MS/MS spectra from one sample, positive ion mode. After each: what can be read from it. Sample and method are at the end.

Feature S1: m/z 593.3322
Other peaks, up to 15%:
180.2299 / 303.1770 / 343.1676 / 345.2570 / 470.3546 / 511.1515 / 533.0076 / 575.2274 / 576.3078 [C33H42N3O6+]
Main peaks, over 15%:
301.1687 [C21H21N2+] / 344.2437 [C18H34NO5+] / 468.2179 [C30H30NO4+] / 469.2632
Best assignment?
Tentative composition C33H45N4O6+. Likely class: Tetrapyrroles and derivatives. This scan alone may not settle the call. Confidence 0.72. Elutes at 2.5 min.
Possible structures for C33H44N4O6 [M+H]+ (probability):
- CCC1=C(C)C(Cc2[nH]c(C=C3N=C(CC4NC(=O)C(C)C4CC)C(C)=C3CCC(=O)O)c(CCC(=O)O)c2C)NC1=O (in silico): 12%
- other: 88%

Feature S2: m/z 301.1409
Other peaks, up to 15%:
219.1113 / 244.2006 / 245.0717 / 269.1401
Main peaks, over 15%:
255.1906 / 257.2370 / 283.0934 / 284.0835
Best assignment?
Tentative composition C16H22NaO4+. This scan alone may not settle the call. Some main peaks are unassigned, so the spectrum may be mixed. Elutes at 2.6 min.

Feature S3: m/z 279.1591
Other peaks, up to 15%:
95.0854 [C7H11+] / 128.9533 / 236.1526
Main peaks, over 15%:
149.0232 [C8H5O3+]
What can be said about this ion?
Ion C16H23O4+, likely [M+H]+ of C16H22O4; structure open. Confidence 0.96. Elutes at 2.6 min.
Possible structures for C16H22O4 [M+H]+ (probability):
- Dibutyl phthalate, CCCCOC(=O)c1ccccc1C(=O)OCCCC: 30%
- Diisobutyl phthalate, CC(C)COC(=O)c1ccccc1C(=O)OCC(C)C: 11%
- MEHP, CCCCC(CC)COC(=O)c1ccccc1C(=O)O: 7%
- Octyl hydrogen phthalate, CCCCCCCCOC(=O)c1ccccc1C(=O)O: 5%
- other: 47%

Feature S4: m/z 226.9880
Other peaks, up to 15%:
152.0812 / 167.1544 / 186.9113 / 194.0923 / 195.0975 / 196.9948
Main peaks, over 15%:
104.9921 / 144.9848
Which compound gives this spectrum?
Likely salt cluster ion: C4H7O5Na4+. This scan alone may not settle the call. Confidence 0.95. Elutes at 2.7 min.

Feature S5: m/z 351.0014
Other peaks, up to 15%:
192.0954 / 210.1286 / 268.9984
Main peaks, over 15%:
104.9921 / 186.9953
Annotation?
Likely salt cluster ion: C8H12O8Na5+. Confidence 0.97. Elutes at 2.7 min.

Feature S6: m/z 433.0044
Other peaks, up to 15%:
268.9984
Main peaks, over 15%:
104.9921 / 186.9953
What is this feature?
Likely salt cluster ion: C10H15O10Na6+. Confidence 0.87. Elutes at 2.8 min.

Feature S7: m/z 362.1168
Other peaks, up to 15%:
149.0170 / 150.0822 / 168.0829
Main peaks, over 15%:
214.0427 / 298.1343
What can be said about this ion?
Ion formula C17H20N3O4S+; adduct and structure open. This scan alone may not settle the call. Elutes at 2.9 min.

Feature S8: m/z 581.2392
Other peaks, up to 15%:
253.0209 [C8H5N4O6+] / 283.0115 / 537.2197
Main peaks, over 15%:
295.0128
What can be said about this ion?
Tentative composition C33H33N4O6+. This scan alone may not settle the call. Confidence 0.73. Elutes at 3.0 min.

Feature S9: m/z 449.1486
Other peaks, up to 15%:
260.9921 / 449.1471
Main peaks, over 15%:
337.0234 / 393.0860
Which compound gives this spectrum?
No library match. Formula candidates: C19H31O8P2+ (95% of fragment height). Neutral losses: C4H8 to 393.0860. Elutes at 3.1 min.

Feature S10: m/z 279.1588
Other peaks, up to 15%:
95.0853 [C7H11+] / 109.1007 [C8H13+] / 123.1172 / 220.9706 / 261.2233
Main peaks, over 15%:
149.0232 [C8H5O3+]
What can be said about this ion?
[M+H]+ of C16H22O4; a weak lead is Dibutyl phthalate, CCCCOC(=O)c1ccccc1C(=O)OCCCC or something close to it. Confidence 0.51. Elutes at 3.2 min.
Possible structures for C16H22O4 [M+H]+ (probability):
- Dibutyl phthalate, CCCCOC(=O)c1ccccc1C(=O)OCCCC: 51%
- Diisobutyl phthalate, CC(C)COC(=O)c1ccccc1C(=O)OCC(C)C: 7%
- MEHP, CCCCC(CC)COC(=O)c1ccccc1C(=O)O: 5%
- other: 37%

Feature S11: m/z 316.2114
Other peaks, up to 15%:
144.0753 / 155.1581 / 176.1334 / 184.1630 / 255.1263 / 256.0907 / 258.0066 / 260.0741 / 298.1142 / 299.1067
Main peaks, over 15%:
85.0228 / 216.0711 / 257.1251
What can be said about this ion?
Tentative composition C16H30NO5+. Elutes at 3.3 min.

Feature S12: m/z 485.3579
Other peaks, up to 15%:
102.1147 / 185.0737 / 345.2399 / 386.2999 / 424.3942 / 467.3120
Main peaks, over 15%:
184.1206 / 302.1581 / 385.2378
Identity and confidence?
Ion C26H49N2O6+, likely [M+H]+ of C26H48N2O6; structure open. This scan alone may not settle the call. Confidence 0.92. Elutes at 3.4 min.
Possible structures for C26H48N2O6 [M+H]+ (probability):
- CC1(C)CC(OC(=O)CCC(=O)OC2CC(C)(C)N(CCO)C(C)(C)C2)CC(C)(C)N1CCO: 44%
- CCON1C(C)(C)CC(OC(=O)CCC(=O)OC2CC(C)(C)N(OCC)C(C)(C)C2)CC1(C)C: 5%
- other: 51%

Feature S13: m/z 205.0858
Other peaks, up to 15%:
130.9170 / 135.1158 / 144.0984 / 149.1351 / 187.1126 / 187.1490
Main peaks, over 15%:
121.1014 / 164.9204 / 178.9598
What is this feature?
Tentative composition C12H13O3+. This scan alone may not settle the call. Elutes at 3.5 min.

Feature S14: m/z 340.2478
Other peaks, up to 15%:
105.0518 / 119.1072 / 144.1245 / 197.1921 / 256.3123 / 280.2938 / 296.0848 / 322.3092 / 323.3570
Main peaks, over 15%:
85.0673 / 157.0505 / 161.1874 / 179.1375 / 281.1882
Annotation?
Tentative composition C19H34NO4+. This scan alone may not settle the call. Some main peaks are unassigned, so the spectrum may be mixed. Elutes at 3.5 min.

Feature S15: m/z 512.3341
Other peaks, up to 15%:
494.3240 [C24H49NO7P+]
Main peaks, over 15%:
104.1068 [C5H14NO+] / 184.0732 [C5H15NO4P+] / 512.3347 [C24H51NO8P+ (precursor)]
Best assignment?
Tentatively the lipid LPC 16:0;O (C24H50NO8P, [M+H]+). Confidence 0.99. Elutes at 3.5 min.

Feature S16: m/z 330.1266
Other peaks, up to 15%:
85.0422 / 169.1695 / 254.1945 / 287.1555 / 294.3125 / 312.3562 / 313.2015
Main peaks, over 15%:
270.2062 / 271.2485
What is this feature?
Ion formula C17H20N3O2S+; adduct and structure open. This scan alone may not settle the call. Some main peaks are unassigned, so the spectrum may be mixed. Elutes at 3.6 min.

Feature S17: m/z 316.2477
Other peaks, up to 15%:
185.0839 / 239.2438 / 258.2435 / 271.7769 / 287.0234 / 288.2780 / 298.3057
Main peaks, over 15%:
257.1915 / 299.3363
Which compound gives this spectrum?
Tentative composition C17H34NO4+. Some main peaks are unassigned, so the spectrum may be mixed. Elutes at 3.6 min.

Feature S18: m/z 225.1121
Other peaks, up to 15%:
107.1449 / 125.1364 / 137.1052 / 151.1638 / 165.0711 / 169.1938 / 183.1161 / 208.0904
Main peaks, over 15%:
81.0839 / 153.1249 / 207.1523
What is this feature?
Tentative composition C12H17O4+. This scan alone may not settle the call. Some main peaks are unassigned, so the spectrum may be mixed. Elutes at 3.7 min.

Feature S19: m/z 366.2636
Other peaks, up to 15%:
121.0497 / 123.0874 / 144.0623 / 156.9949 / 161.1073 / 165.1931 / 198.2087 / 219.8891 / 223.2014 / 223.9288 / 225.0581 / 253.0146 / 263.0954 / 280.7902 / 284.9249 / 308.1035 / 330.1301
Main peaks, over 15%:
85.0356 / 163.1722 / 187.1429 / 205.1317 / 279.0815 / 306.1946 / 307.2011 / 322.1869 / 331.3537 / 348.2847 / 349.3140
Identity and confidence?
Tentative composition C21H36NO4+. This scan alone may not settle the call. Some main peaks are unassigned, so the spectrum may be mixed. Elutes at 3.8 min.

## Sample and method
Sample origin: Homo sapiens
MS platform: LTQ Velos ETD
Method: LC-MS/MS lipidomics positive mode
Clinical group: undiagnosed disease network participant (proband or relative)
Material: blood plasma
Project: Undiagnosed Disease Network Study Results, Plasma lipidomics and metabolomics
